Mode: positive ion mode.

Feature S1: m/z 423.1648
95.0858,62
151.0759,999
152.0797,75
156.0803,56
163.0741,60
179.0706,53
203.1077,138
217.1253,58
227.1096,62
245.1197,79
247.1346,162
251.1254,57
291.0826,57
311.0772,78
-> Tentative composition C21H27O9+. Confidence 0.54. Retention time: 234 s.
Peak formulas, by exact mass: 95.0858 = C7H11+; 151.0759 = C9H11O2+; 179.0706 = C10H11O3+; 203.1077 = C13H15O2+; 311.0772 = C14H15O8+

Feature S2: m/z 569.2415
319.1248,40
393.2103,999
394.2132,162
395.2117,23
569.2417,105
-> Likely formula C22H42O15 ([M+Na]+, ion C22H42NaO15+). Confidence 0.83. Retention time: 167 s.
Peak formulas, by exact mass: 393.2103 = C16H34NaO9+; 569.2417 = precursor
Ranked candidates for C22H42O15 [M+Na]+: O=C(O)C1OC(OCCOCCOCCOCCOCCOCCOCCOCCO)C(O)C(O)C1O (in silico), p=15%; not listed, p=85%

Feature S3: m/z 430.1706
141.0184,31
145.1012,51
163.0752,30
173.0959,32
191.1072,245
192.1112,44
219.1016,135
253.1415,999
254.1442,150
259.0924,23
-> Tentative composition C19H28NO10+. A better scan would help confirm this. Retention time: 217 s.

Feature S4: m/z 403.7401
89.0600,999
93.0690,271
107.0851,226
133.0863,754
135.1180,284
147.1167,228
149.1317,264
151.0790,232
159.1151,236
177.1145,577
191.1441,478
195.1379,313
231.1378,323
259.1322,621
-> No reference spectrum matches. Formula: undetermined. Fragments with one fitting formula: 147.1167 C11H15+, 133.0863 C6H13O3+, 89.0600 C4H9O2+. Retention time: 221 s.

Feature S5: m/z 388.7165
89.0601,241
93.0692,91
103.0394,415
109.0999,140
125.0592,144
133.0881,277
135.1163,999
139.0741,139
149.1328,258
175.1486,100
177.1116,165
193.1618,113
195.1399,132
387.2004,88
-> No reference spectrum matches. Formula: undetermined. Fragments with one fitting formula: 149.1328 C11H17+, 103.0394 C4H7O3+, 89.0601 C4H9O2+. Retention time: 219 s.

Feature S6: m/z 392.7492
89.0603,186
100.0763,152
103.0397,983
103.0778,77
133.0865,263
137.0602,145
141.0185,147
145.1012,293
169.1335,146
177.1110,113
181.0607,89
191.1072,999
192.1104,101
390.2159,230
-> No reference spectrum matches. Formula: undetermined. Fragments with one fitting formula: 145.1012 C11H13+, 141.0185 C6H5O4+, 137.0602 C8H9O2+, 133.0865 C6H13O3+, 103.0397 C4H7O3+, 100.0763 C5H10NO+, 89.0603 C4H9O2+. Retention time: 221 s.

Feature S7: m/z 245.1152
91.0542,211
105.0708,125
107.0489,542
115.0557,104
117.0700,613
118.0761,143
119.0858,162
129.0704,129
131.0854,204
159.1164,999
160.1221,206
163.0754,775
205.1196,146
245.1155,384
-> Tentatively 2-Hydroxyibuprofen, CC(C(=O)O)c1ccc(CC(C)(C)O)cc1 (C13H18O3, [M+Na]+). Likely class: Phenylpropanoic acids. Confidence 0.59. Retention time: 240 s.
Peak formulas, by exact mass: 91.0542 = C7H7+; 105.0708 = C8H9+; 107.0489 = C7H7O+; 117.0700 = C9H9+; 119.0858 = C9H11+; 129.0704 = C10H9+; 131.0854 = C10H11+; 159.1164 = C12H15+; 163.0754 = C10H11O2+; 245.1155 = precursor
Ranked candidates for C13H18O3 [M+Na]+: 2-Hydroxyibuprofen, CC(C(=O)O)c1ccc(CC(C)(C)O)cc1, p=59%; not listed, p=41%

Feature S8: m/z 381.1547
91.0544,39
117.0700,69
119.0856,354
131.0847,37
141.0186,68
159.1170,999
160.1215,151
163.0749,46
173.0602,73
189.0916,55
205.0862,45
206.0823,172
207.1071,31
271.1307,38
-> Likely formula C19H24O8 ([M+H]+, ion C19H25O8+). Confidence 0.72. Retention time: 210 s.
Peak formulas, by exact mass: 117.0700 = C9H9+; 119.0856 = C9H11+; 141.0186 = C6H5O4+; 159.1170 = C12H15+; 163.0749 = C10H11O2+; 173.0602 = C11H9O2+; 189.0916 = C12H13O2+; 205.0862 = C12H13O3+

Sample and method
Organism: Homo sapiens
MS platform: maXis
Preparation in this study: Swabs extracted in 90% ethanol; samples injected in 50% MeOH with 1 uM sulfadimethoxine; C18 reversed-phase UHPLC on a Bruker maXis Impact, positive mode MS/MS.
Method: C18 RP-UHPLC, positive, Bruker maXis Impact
Treatment: after probiotic supplement
Material: urine
Clinical group: pregnant
Dataset: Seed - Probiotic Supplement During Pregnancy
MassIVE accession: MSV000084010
